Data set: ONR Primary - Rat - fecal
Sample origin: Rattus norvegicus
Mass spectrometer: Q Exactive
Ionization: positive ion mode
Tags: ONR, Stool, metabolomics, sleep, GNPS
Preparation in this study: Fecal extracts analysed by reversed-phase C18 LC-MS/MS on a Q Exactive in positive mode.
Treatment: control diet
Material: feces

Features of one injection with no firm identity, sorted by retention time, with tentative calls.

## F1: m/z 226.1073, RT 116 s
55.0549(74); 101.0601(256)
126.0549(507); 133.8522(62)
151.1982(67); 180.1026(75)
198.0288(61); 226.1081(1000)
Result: Ion C11H16NO4+, likely [M+H]+ of C11H15NO4; structure open. This scan alone may not settle the call.
Fragment ions: 226.1081 C11H16NO4+ (precursor); 180.1026 C10H14NO2+; 126.0549 C6H8NO2+; 101.0601 C5H9O2+; 55.0549 C4H7+
Chance of each structure for C11H15NO4 [M+H]+: 5-(3-hydroxy-2-methyl-4-oxo-1-pyridinyl)pentanoic acid, Cc1c(O)c(=O)ccn1CCCCC(=O)O 15%; Cc1cc(O)cc(=O)n1CCCCC(=O)O (in silico) 5%; other 80%

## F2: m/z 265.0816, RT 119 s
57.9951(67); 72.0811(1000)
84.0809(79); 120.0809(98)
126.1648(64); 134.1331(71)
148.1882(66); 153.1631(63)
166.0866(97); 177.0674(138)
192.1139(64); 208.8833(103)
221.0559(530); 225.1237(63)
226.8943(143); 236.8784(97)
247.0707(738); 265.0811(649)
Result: Best ion formula, uncertain: C12H13N2O5+.

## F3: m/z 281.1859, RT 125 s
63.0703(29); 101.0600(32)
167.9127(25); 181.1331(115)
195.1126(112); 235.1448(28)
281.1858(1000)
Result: Best ion formula, uncertain: C15H25N2O3+.
Fragment ions: 281.1858 C15H25N2O3+ (precursor); 235.1448 C13H19N2O2+; 195.1126 C10H15N2O2+; 181.1331 C10H17N2O+; 101.0600 C5H9O2+

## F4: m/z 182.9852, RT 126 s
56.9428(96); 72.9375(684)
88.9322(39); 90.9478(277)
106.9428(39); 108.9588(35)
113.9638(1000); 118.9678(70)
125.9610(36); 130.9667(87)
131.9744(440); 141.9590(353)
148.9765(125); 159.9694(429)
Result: Likely inorganic or metal-containing ion.

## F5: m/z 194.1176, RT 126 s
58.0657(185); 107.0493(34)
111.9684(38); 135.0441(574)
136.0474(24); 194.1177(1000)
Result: [M]+ of C11H16NO2; a weak lead is (4-carboxyphenyl)methyl-trimethylazanium, C[N+](C)(C)Cc1ccc(C(=O)O)cc1 or something close to it.
Fragment ions: 194.1177 C11H16NO2+ (precursor); 135.0441 C8H7O2+; 107.0493 C7H7O+; 58.0657 C3H8N+
Chance of each structure for C11H16NO2 [M]+: (4-carboxyphenyl)methyl-trimethylazanium, C[N+](C)(C)Cc1ccc(C(=O)O)cc1 48%; (3-carboxyphenyl)methyl-trimethylazanium, C[N+](C)(C)Cc1cccc(C(=O)O)c1 6%; other 46%

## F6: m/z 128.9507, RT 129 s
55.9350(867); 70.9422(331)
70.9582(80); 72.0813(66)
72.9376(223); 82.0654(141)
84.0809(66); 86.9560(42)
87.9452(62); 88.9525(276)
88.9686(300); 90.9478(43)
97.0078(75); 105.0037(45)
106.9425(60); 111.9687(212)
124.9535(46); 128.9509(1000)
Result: Likely inorganic or metal-containing ion.

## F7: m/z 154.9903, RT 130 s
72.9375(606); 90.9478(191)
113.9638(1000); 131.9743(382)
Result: Likely inorganic or metal-containing ion.

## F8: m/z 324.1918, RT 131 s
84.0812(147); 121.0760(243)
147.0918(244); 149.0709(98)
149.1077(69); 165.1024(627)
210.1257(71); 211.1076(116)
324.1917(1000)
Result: Ion C16H26N3O4+, likely [M+H]+ of C16H25N3O4; structure open. Class: Carboxylic acids and derivatives. This scan alone may not settle the call.
Fragment ions: 324.1917 C16H26N3O4+ (precursor); 211.1076 C10H15N2O3+; 210.1257 C12H18O3+•; 165.1024 C9H13N2O+; 149.1077 C9H13N2+; 149.0709 C8H9N2O+; 147.0918 C9H11N2+; 121.0760 C7H9N2+; 84.0812 C5H10N+

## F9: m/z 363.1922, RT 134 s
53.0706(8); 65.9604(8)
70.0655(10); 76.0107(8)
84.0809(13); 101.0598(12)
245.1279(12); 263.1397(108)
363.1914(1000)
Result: Best ion formula, uncertain: C19H27N2O5+. This scan alone may not settle the call.
Fragment ions: 363.1914 C19H27N2O5+ (precursor); 263.1397 C14H19N2O3+; 245.1279 C14H17N2O2+; 101.0598 C5H9O2+; 84.0809 C5H10N+; 70.0655 C4H8N+
Chance of each structure for C19H26N2O5 [M+H]+: CC(C)(C)OC(=O)N1CCCC1C(=O)NC(Cc1ccccc1)C(=O)O 24%; CC(C)(C)OC(=O)NC(Cc1ccccc1)C(=O)N1CCCC1C(=O)O 12%; other 64%

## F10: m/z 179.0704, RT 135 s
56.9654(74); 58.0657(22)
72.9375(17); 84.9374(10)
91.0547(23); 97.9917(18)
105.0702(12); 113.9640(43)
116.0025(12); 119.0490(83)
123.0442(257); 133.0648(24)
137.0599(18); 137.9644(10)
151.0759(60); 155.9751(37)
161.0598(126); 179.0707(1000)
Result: Ion C10H11O3+, likely [M+H]+ of C10H10O3; structure open.
Fragment ions: 179.0707 C10H11O3+ (precursor); 161.0598 C10H9O2+; 151.0759 C9H11O2+; 137.0599 C8H9O2+; 133.0648 C9H9O+; 123.0442 C7H7O2+; 119.0490 C8H7O+; 105.0702 C8H9+; 91.0547 C7H7+
Chance of each structure for C10H10O3 [M+H]+: 5,6-dihydroxy-2-methyl-2,3-dihydroinden-1-one, CC1Cc2cc(O)c(O)cc2C1=O 9%; Coniferyl aldehyde, COc1cc(C=CC=O)ccc1O 5%; other 86%

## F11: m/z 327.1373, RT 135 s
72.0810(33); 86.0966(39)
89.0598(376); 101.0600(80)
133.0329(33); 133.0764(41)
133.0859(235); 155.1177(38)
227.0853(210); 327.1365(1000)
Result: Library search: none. Ranked ion formulas (unconfirmed): C15H23N2O4S+ (score 0.86, explains 94%). Top candidate: [M+H]+ of C15H22N2O4S. If C15H23N2O4S+: assigned ions: 227.0853 C10H15N2O2S+, 155.1177 C8H15N2O+, 133.0764 C8H9N2+, 133.0329 C5H9O2S+, 101.0600 C5H9O2+, 86.0966 C5H12N+, 72.0810 C4H10N+.

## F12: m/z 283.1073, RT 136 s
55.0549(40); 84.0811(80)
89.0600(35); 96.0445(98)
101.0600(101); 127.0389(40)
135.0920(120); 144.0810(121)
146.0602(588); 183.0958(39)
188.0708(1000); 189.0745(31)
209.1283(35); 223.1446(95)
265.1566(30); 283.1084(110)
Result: Composition C16H15N2O3+; not identified further. This scan alone may not settle the call.
Fragment ions: 283.1084 C16H15N2O3+ (precursor); 188.0708 C11H10NO2+; 146.0602 C9H8NO+; 144.0810 C10H10N+; 135.0920 C8H11N2+; 127.0389 C6H7O3+; 101.0600 C5H9O2+; 96.0445 C5H6NO+; 55.0549 C4H7+
Chance of each structure for C16H15N2O3 [M]+: O=C(O)C(Cc1c[nH]c2ccccc12)[n+]1cccc(O)c1 (in silico) 18%; other 82%

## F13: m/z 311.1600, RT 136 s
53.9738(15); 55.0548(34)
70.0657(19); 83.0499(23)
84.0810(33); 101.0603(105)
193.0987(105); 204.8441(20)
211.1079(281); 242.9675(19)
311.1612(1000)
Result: Ion C15H23N2O5+, likely [M+H]+ of C15H22N2O5; structure open. This scan alone may not settle the call.
Fragment ions: 311.1612 C15H23N2O5+ (precursor); 211.1079 C10H15N2O3+; 101.0603 C5H9O2+; 84.0810 C5H10N+; 83.0499 C5H7O+; 70.0657 C4H8N+; 55.0548 C4H7+

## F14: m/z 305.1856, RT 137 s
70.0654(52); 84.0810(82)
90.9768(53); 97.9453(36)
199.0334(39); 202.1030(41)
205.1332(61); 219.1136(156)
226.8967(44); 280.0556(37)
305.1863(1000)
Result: Best ion formula, uncertain: C17H25N2O3+.
Fragment ions: 305.1863 C17H25N2O3+ (precursor); 219.1136 C12H15N2O2+; 205.1332 C12H17N2O+; 84.0810 C5H10N+; 70.0654 C4H8N+
Chance of each structure for C17H24N2O3 [M+H]+: Cc1cccc(NC(=O)C2CCCN2C(=O)OC(C)(C)C)c1 17%; CCOC(=O)C(C#N)=CC1=C(N2CCCC2)CC(C)(C)OC1 6%; other 77%

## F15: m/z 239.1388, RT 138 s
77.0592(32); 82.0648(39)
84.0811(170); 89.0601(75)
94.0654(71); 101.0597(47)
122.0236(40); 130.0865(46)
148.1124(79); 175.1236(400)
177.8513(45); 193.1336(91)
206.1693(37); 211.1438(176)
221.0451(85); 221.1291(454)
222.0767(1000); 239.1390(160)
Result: Ion C12H19N2O3+, likely [M+H]+ of C12H18N2O3; structure open.
Fragment ions: 239.1390 C12H19N2O3+ (precursor); 221.1291 C12H17N2O2+; 211.1438 C11H19N2O2+; 193.1336 C11H17N2O+; 175.1236 C11H15N2+; 148.1124 C10H14N+; 130.0865 C6H12NO2+; 101.0597 C5H9O2+; 94.0654 C6H8N+; 84.0811 C5H10N+

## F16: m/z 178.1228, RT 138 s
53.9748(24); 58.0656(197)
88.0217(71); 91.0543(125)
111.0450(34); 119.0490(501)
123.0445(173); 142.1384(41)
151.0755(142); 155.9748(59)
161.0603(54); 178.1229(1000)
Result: Composition C11H16NO+; not identified further. This scan alone may not settle the call.
Fragment ions: 178.1229 C11H16NO+ (precursor); 119.0490 C8H7O+; 91.0543 C7H7+; 58.0656 C3H8N+
Chance of each structure for C11H16NO [M]+: (2-formylphenyl)methyl-trimethylazanium, C[N+](C)(C)Cc1ccccc1C=O 26%; trimethyl(phenacyl)azanium, C[N+](C)(C)CC(=O)c1ccccc1 16%; (3-formylphenyl)methyl-trimethylazanium, C[N+](C)(C)Cc1cccc(C=O)c1 8%; (4-formylphenyl)methyl-trimethylazanium, C[N+](C)(C)Cc1ccc(C=O)cc1 5%; other 45%

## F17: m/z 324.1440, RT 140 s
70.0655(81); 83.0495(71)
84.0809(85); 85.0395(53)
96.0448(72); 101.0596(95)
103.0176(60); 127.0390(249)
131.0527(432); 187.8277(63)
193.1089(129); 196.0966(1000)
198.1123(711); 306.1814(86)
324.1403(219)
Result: Best ion formula, uncertain: C16H22NO6+.
Fragment ions: 198.1123 C10H16NO3+; 196.0966 C10H14NO3+; 127.0390 C6H7O3+; 101.0596 C5H9O2+; 96.0448 C5H6NO+; 84.0809 C5H10N+; 83.0495 C5H7O+; 70.0655 C4H8N+

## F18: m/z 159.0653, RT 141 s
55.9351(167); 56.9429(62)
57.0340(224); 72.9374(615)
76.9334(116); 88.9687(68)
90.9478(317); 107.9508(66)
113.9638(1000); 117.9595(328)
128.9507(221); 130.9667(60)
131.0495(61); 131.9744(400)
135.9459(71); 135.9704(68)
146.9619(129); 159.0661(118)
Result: Best ion formula, uncertain: C7H11O4+. This scan alone may not settle the call. Some main peaks are unassigned, so the spectrum may be mixed.

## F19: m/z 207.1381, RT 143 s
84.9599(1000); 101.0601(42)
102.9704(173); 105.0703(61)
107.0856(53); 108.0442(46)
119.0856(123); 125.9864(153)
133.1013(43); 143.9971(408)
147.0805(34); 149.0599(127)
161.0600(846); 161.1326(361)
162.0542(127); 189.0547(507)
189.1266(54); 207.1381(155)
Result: Composition C13H19O2+; not identified further. Some main peaks are unassigned, so the spectrum may be mixed.

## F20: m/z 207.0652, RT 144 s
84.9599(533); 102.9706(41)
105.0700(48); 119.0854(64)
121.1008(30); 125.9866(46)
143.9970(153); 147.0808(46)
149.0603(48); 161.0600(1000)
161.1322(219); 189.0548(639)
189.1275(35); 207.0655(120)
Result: Ion C11H11O4+, likely [M+H]+ of C11H10O4; structure open.
Fragment ions: 207.0655 C11H11O4+ (precursor); 189.0548 C11H9O3+; 161.0600 C10H9O2+; 149.0603 C9H9O2+; 119.0854 C9H11+; 105.0700 C8H9+

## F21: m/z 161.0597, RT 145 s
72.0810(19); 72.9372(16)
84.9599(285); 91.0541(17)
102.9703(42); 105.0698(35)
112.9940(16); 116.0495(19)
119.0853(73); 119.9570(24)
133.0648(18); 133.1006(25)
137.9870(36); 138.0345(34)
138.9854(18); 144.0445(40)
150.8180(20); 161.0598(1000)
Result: Best ion formula, uncertain: C10H9O2+.

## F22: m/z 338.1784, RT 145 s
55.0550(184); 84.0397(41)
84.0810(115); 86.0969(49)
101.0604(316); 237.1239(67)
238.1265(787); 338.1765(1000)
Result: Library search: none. Ranked ion formulas (unconfirmed): C18H28NO3S+ (score 0.82, explains 69%). Top candidate: [M+H]+ of C18H27NO3S. If C18H28NO3S+: main product ions: 238.1265 C13H20NOS+, 101.0604 C5H9O2+, 86.0969 C5H12N+, 84.0810 C5H10N+, 55.0550 C4H7+.

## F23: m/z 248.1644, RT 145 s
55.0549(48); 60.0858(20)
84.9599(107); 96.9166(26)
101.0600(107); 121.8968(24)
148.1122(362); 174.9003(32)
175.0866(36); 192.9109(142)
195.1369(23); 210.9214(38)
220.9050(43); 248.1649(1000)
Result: Best ion formula, uncertain: C15H22NO2+. This scan alone may not settle the call.
Fragment ions: 248.1649 C15H22NO2+ (precursor); 148.1122 C10H14N+; 101.0600 C5H9O2+; 55.0549 C4H7+

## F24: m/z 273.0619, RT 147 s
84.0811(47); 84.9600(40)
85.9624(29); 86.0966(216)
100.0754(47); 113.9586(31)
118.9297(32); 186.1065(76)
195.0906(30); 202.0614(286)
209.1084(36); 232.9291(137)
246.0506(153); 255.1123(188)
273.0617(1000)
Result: Best ion formula, uncertain: C12H9N4O4+. This scan alone may not settle the call.

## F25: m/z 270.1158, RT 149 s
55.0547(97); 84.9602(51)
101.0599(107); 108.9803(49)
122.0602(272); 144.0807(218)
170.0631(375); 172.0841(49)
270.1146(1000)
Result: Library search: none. Ranked ion formulas (unconfirmed): C13H20NO3S+ (score 0.57, explains 77%). Top candidate: [M+H]+ of C13H19NO3S. If C13H20NO3S+: assigned ions: 170.0631 C8H12NOS+, 144.0807 C10H10N+, 122.0602 C7H8NO+, 101.0599 C5H9O2+, 55.0547 C4H7+.
